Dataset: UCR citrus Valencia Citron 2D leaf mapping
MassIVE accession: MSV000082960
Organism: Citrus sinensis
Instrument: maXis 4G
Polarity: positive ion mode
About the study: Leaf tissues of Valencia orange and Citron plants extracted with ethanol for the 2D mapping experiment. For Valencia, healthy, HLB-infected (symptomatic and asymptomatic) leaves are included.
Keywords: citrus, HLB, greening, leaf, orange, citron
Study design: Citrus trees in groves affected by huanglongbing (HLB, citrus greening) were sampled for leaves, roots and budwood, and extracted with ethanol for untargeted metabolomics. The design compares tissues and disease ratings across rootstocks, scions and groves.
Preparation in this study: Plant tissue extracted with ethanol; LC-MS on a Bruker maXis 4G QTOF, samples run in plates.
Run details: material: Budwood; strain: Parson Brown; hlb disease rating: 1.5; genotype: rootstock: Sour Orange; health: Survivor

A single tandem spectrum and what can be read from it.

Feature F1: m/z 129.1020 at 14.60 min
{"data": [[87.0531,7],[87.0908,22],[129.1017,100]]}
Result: C6H13N2O+; most likely C6H12N2O as [M+H]+. No structure assigned. Confidence 0.90.
Ranked candidates for C6H12N2O [M+H]+: 1-propylpyrazolidin-3-one, CCCN1CCC(=O)N1: 15% | 1-Acetylpiperazine, CC(=O)N1CCNCC1: 7% | 5-propylpyrazolidin-3-one, CCCC1CC(=O)NN1: 5% | none of these: 73%
Fragment ions: 87.0908 C4H11N2+ (C2H2O lost) | 129.1017 precursor
